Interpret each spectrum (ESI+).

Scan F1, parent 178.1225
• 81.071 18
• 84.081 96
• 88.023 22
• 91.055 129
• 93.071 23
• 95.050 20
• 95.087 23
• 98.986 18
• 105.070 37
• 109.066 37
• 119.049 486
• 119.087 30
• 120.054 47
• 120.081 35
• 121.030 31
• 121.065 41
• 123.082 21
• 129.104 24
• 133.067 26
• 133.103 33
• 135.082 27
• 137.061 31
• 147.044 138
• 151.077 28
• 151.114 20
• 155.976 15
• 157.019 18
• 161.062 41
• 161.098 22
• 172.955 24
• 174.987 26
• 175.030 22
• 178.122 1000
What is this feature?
Composition C11H16NO+; not identified further. This scan alone may not settle the call. (p = 0.92). Retention 1.5 min.
Fragment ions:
- m/z 84.081 C5H10N+ (C6H6O lost)
- m/z 91.055 C7H7+ (C4H9NO lost)
- m/z 105.070 C8H9+ (C3H7NO lost)
- m/z 119.049 C8H7O+ (C3H9N lost)
- m/z 120.081 C8H10N+ (C3H6O lost)
- m/z 121.065 C8H9O+ (C3H7N lost)
- m/z 178.122 precursor

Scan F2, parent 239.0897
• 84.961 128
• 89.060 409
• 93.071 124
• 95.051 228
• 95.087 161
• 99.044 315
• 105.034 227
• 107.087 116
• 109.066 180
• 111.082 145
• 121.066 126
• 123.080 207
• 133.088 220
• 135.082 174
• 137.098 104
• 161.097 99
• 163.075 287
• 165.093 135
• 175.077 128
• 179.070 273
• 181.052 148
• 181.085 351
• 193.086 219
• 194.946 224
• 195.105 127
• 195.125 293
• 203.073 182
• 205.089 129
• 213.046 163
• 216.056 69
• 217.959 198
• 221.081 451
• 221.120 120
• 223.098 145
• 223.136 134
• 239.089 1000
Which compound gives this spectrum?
Tentative composition C10H16NaO5+. Another ion of the same compound would help confirm this. Retention 1.4 min.

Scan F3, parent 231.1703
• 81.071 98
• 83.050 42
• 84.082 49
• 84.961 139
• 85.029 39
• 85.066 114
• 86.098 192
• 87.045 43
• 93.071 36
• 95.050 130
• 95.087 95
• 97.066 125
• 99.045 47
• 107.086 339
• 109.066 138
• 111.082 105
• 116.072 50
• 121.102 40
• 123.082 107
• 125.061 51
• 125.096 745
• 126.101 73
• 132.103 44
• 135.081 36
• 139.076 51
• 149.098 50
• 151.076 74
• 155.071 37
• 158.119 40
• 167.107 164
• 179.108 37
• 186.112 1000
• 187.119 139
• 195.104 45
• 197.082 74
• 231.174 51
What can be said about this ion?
Ion C11H23N2O3+, likely [M+H]+ of C11H22N2O3; structure open. Likely class: Carboxylic acids and derivatives. This scan alone may not settle the call. (p = 0.88). Retention 1.4 min.
Fragment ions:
- m/z 87.045 C4H7O2+ (C7H16N2O lost)
- m/z 107.086 C8H11+ (C3H12N2O3 lost)
- m/z 116.072 C5H10NO2+ (C6H13NO lost)
- m/z 121.102 C9H13+ (C2H10N2O3 lost)
- m/z 139.076 C8H11O2+ (C3H12N2O lost)
- m/z 167.107 C10H15O2+ (CH8N2O lost)
- m/z 186.112 C9H16NO3+ (C2H7N lost)

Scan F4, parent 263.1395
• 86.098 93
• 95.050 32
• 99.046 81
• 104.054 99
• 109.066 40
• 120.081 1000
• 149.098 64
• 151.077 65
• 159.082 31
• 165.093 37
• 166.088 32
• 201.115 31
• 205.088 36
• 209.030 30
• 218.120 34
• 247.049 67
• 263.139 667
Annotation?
Tentative composition C14H19N2O3+. Likely class: Carboxylic acids and derivatives. (p = 0.59). Retention 1.5 min.
Fragment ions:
- m/z 120.081 C8H10N+ (C6H9NO3 lost)
- m/z 263.139 precursor

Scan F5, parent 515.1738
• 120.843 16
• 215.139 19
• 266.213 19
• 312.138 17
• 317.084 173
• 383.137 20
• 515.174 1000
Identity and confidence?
Tentative composition C21H32NaO13+. (p = 0.85). Retention 1.4 min.
Fragment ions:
- m/z 317.084 C11H18NaO9+ (C10H14O4 lost)
- m/z 515.174 precursor
Ranked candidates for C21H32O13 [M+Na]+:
- COc1cc(C(O)CCO)ccc1OC1OC(CO)C(O)C(O)C1OC1OCC(O)(CO)C1O 0.13
- COc1cc(COC2OC(COC3OCC(O)(CO)C3O)C(O)C(O)C2O)cc(OC)c1OC 0.05
- something else 0.82

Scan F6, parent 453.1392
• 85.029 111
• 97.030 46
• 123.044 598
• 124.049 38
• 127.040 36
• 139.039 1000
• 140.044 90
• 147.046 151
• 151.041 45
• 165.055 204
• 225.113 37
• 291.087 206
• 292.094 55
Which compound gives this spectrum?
Tentatively Catechin 7-O-glucopyranoside, OCC1OC(Oc2cc(O)c3c(c2)OC(c2ccc(O)c(O)c2)C(O)C3)C(O)C(O)C1O or a related isomer (C21H24O11, [M+H]+). Likely class: Flavonoids. (p = 0.50). Retention 1.4 min.
Fragment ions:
- m/z 85.029 C4H5O2+
- m/z 123.044 C7H7O2+
- m/z 139.039 C7H7O3+
- m/z 165.055 C9H9O3+
- m/z 291.087 C15H15O6+ (C6H10O5 lost)
Ranked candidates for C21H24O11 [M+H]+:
- Catechin 7-O-glucopyranoside, OCC1OC(Oc2cc(O)c3c(c2)OC(c2ccc(O)c(O)c2)C(O)C3)C(O)C(O)C1O 0.50
- Catechin-5-O-glucoside, OCC1OC(Oc2cc(O)cc3c2CC(O)C(c2ccc(O)c(O)c2)O3)C(O)C(O)C1O 0.17
- Catechin 4'-O-glucopyranoside, OCC1OC(Oc2ccc(C3Oc4cc(O)cc(O)c4CC3O)cc2O)C(O)C(O)C1O 0.07
- Catechin 3'-glucoside, OCC1OC(Oc2cc(C3Oc4cc(O)cc(O)c4CC3O)ccc2O)C(O)C(O)C1O 0.05
- something else 0.21

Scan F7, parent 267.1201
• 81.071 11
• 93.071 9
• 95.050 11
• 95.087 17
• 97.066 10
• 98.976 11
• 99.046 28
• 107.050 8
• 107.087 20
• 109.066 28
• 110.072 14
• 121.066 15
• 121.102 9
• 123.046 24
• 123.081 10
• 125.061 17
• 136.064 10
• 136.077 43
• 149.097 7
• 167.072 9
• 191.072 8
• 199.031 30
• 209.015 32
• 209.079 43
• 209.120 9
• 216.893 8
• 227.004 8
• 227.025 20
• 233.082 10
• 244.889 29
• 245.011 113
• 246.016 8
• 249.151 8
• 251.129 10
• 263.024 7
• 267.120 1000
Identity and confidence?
Tentative composition C12H20NaO5+. This scan alone may not settle the call. Retention 1.4 min.

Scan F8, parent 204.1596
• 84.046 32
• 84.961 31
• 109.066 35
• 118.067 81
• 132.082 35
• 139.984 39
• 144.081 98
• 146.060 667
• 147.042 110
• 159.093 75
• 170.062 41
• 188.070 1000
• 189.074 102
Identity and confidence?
Tentative composition C10H22NO3+. The call may need more than this one scan. Some main peaks are unassigned, so the spectrum may be mixed. Retention 1.4 min.

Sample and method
Source: Homo sapiens
Mass spectrometer: Q Exactive
Preparation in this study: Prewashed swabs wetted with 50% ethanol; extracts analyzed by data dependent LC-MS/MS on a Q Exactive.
Extract: 50% ethanol swab
Material: skin and surface swab
Study: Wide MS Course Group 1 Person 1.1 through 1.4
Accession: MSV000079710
